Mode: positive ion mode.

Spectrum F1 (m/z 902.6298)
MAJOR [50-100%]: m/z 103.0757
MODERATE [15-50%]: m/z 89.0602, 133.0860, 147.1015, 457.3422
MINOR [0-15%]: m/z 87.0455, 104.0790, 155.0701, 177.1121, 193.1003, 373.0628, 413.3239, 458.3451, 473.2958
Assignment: Small ions: 103.0757 C5H11O2+, 89.0602 C4H9O2+. Commonly read as 89.0602 (polyethylene glycol unit), though other structures fit. Retention time: 8.2 min.

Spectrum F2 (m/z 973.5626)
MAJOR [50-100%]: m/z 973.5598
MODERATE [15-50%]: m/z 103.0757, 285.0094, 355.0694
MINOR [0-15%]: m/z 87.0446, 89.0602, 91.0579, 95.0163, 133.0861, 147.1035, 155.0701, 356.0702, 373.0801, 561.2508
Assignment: Small ions: 103.0757 C5H11O2+, 89.0602 C4H9O2+, 87.0446 C4H7O2+. Commonly read as 89.0602 (polyethylene glycol unit), though other structures fit. Retention time: 8.3 min.

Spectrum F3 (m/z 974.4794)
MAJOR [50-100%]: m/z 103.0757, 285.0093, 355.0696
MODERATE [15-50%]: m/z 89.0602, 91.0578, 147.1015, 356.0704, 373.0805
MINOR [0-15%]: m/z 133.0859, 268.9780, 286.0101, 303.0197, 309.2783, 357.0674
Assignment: Small ions: 103.0757 C5H11O2+, 89.0602 C4H9O2+. Commonly read as 89.0602 (polyethylene glycol unit), though other structures fit. Retention time: 8.4 min.

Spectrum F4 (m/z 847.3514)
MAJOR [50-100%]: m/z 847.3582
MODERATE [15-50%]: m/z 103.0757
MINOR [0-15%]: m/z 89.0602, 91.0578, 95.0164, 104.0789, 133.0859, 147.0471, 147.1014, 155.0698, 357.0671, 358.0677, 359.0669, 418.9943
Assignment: Small ions: 103.0757 C5H11O2+, 89.0602 C4H9O2+. Retention time: 8.5 min.

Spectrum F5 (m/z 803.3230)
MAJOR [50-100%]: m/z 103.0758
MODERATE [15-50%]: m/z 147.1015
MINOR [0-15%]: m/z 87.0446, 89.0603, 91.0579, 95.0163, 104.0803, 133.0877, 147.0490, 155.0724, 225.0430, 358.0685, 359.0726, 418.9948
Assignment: Small ions: 103.0758 C5H11O2+, 89.0603 C4H9O2+. Retention time: 8.6 min.

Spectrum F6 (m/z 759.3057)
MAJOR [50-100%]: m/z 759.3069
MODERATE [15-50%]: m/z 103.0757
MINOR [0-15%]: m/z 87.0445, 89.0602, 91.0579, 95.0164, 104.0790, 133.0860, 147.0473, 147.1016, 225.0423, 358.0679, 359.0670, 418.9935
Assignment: Small ions: 103.0757 C5H11O2+, 89.0602 C4H9O2+. Retention time: 8.6 min.

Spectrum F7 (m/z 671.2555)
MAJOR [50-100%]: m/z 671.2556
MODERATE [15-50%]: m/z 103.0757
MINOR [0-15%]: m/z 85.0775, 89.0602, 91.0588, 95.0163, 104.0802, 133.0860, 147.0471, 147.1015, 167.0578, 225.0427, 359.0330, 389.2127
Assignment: Small ions: 103.0757 C5H11O2+, 89.0602 C4H9O2+. Commonly read as 89.0602 (polyethylene glycol unit), though other structures fit. Retention time: 8.7 min.

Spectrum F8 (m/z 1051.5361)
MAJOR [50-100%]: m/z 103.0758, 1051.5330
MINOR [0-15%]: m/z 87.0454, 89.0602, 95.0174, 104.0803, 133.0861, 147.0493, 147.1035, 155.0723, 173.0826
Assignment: Small ions: 103.0758 C5H11O2+, 89.0602 C4H9O2+. Retention time: 8.8 min.

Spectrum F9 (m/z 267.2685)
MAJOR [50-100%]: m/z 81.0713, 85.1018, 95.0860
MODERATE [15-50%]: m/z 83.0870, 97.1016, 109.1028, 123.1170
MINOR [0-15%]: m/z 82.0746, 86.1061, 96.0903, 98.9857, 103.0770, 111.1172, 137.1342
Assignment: Ion formula C18H35O+; adduct and structure open. A better scan would help confirm this. Estimated probability 0.98. Retention time: 8.9 min.
Fragment ions: 85.1018 = C6H13+ | 95.0860 = C7H11+ | 97.1016 = C7H13+ | 111.1172 = C8H15+ | 123.1170 = C9H15+

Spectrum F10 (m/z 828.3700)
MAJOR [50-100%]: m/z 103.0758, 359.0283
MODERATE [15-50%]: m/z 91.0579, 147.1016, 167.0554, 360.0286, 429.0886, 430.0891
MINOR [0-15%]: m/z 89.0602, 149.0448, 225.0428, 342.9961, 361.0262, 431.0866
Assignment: Small ions: 103.0758 C5H11O2+, 89.0602 C4H9O2+. Retention time: 9.3 min.

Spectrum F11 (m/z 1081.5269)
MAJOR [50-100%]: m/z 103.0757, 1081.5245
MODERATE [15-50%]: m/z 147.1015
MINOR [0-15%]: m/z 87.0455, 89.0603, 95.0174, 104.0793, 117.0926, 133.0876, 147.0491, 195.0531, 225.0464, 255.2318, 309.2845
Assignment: Small ions: 103.0757 C5H11O2+, 89.0603 C4H9O2+. Retention time: 9.4 min.

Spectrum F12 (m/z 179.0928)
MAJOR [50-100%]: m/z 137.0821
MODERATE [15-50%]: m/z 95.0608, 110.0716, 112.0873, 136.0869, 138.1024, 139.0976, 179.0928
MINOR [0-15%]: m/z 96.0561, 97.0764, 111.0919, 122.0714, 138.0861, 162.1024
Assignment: Ion C8H11N4O+, likely [M+H]+ of C8H10N4O; structure open. Estimated probability 0.83. Retention time: 9.4 min.
Fragment ions: 95.0608 = C5H7N2+ (loss of C3H4N2O) | 96.0561 = C4H6N3+ (loss of C4H5NO) | 97.0764 = C5H9N2+ (loss of C3H2N2O) | 110.0716 = C5H8N3+ (loss of C3H3NO) | 111.0919 = C6H11N2+ (loss of C2N2O) | 112.0873 = C5H10N3+ (loss of C3HNO) | 122.0714 = C6H8N3+ (loss of C2H3NO) | 136.0869 = C7H10N3+ (loss of HNCO) | 137.0821 = C6H9N4+ (loss of C2H2O) | 179.0928 = C8H11N4O+ precursor

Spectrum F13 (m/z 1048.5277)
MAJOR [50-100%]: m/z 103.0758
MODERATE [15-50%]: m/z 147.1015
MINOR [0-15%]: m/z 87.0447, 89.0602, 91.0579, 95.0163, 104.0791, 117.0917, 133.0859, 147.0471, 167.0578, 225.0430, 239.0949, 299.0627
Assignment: Small ions: 103.0758 C5H11O2+, 89.0602 C4H9O2+, 87.0447 C4H7O2+. Retention time: 10.1 min.

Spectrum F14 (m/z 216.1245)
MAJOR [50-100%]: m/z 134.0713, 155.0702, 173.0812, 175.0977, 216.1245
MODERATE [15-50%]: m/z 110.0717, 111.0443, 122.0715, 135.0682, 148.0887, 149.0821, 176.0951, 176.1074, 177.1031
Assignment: Ion formula C11H14N5+; adduct and structure open. This ion alone may not settle the call. Retention time: 10.4 min.

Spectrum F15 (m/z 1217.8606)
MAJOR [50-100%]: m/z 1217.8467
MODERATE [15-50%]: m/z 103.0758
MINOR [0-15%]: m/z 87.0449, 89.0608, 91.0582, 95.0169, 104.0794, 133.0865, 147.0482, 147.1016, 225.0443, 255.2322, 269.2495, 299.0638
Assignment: Small ions: 103.0758 C5H11O2+, 89.0608 C4H9O2+. Retention time: 10.4 min.

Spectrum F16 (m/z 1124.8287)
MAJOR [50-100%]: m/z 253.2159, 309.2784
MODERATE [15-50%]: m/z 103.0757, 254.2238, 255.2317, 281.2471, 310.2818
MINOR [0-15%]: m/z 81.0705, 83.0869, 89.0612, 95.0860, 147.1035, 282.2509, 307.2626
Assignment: Small ions: 103.0757 C5H11O2+, 95.0860 C7H11+, 81.0705 C6H9+. Retention time: 10.4 min.

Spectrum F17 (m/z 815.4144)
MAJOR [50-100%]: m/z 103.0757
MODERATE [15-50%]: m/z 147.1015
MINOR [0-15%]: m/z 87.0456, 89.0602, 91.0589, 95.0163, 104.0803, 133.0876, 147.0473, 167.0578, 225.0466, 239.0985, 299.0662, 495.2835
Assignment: Small ions: 103.0757 C5H11O2+, 89.0602 C4H9O2+. Retention time: 10.5 min.

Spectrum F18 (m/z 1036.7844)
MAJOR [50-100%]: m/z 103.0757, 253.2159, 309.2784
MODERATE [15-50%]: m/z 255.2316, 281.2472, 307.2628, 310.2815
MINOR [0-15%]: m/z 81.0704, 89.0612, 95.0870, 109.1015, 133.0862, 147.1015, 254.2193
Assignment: Small ions: 109.1015 C8H13+, 103.0757 C5H11O2+, 81.0704 C6H9+. Retention time: 10.5 min.

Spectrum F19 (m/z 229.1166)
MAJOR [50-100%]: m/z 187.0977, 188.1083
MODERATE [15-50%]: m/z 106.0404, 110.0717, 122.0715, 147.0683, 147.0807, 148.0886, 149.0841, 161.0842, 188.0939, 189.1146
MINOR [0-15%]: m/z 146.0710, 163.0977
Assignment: Small ions: 146.0710 C8H8N3+, 122.0715 C6H8N3+. Retention time: 10.7 min.

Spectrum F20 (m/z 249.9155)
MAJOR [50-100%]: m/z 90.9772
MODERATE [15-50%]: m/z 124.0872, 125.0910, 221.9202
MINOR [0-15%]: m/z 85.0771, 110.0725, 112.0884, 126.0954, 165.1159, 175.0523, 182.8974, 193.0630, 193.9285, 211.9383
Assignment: Reads as inorganic or metal-containing ion. Estimated probability 0.80. Retention time: 10.9 min.

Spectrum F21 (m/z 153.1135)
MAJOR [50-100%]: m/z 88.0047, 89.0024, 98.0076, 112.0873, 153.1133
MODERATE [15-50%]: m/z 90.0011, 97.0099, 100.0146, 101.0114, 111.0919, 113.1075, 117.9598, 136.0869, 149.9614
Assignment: Best ion formula, uncertain: C7H13N4+. Some main peaks are unassigned, so the spectrum may be mixed. Retention time: 10.9 min.

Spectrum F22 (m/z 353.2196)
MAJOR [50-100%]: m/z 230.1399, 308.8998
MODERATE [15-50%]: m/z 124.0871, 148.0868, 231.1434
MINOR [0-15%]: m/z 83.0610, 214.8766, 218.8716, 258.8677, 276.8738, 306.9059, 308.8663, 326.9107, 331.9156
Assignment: Probably not a sample metabolite as such: magnesium adduct ion, MgC13H35N3O4S+. Estimated probability 0.71. Retention time: 11.0 min.

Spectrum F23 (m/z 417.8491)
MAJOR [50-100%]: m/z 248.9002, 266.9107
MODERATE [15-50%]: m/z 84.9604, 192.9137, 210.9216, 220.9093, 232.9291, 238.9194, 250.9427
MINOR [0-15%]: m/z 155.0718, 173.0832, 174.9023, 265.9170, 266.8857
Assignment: Reads as inorganic or metal-containing ion. Estimated probability 0.80. Retention time: 11.1 min.

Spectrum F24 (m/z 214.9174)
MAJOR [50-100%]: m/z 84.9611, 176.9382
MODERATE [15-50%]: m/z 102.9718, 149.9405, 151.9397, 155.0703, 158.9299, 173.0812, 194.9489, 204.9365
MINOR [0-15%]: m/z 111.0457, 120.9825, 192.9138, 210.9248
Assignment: Reads as inorganic or metal-containing ion. Estimated probability 0.80. Retention time: 11.1 min.

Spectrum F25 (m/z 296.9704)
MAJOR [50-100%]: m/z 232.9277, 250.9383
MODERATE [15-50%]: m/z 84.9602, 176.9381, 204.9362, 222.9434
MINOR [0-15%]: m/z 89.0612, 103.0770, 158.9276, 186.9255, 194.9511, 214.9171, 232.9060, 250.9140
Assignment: Reads as inorganic or metal-containing ion. Estimated probability 0.80. Retention time: 11.1 min.

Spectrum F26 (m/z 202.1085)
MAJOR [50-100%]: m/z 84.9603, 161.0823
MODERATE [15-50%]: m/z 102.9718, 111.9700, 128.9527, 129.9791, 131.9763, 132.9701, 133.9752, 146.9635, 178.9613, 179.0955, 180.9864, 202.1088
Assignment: Ion formula C10H12N5+; adduct and structure open. A better scan would help confirm this. Some main peaks are unassigned, so the spectrum may be mixed. Retention time: 11.1 min.

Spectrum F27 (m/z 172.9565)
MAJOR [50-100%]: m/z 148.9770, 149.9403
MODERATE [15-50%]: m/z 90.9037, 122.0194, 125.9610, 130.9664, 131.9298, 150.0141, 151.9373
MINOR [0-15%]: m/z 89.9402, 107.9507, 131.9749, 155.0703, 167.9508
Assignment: Reads as inorganic or metal-containing ion. Estimated probability 0.80. Retention time: 11.3 min.

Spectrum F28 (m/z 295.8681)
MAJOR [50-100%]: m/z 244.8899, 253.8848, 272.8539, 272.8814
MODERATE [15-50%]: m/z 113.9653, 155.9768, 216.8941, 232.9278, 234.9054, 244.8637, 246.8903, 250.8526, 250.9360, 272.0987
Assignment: Reads as inorganic or metal-containing ion. Estimated probability 0.80. Retention time: 11.3 min.

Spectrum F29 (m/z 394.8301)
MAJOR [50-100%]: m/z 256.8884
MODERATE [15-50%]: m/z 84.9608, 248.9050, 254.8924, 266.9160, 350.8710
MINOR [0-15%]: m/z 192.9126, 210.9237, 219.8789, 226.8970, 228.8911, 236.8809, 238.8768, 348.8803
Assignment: Reads as inorganic or metal-containing ion. Estimated probability 0.80. Retention time: 11.3 min.

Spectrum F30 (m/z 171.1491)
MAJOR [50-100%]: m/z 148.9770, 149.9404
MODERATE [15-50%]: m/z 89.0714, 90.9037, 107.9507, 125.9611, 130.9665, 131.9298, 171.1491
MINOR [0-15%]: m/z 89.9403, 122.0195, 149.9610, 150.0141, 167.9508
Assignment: Best ion formula, uncertain: C9H19N2O+. This spectrum alone may not be enough to confirm it. Some main peaks are unassigned, so the spectrum may be mixed. Retention time: 11.5 min.

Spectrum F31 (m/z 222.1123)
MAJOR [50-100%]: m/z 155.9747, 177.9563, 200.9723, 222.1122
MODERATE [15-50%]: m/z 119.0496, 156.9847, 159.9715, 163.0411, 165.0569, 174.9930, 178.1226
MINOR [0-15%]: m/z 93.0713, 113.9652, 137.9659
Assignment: Ion formula C12H16NO3+; adduct and structure open. A better scan would help confirm this. Some main peaks are unassigned, so the spectrum may be mixed. Retention time: 11.9 min.

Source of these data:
Species: Homo sapiens
Mass spectrometer: Q Exactive
Study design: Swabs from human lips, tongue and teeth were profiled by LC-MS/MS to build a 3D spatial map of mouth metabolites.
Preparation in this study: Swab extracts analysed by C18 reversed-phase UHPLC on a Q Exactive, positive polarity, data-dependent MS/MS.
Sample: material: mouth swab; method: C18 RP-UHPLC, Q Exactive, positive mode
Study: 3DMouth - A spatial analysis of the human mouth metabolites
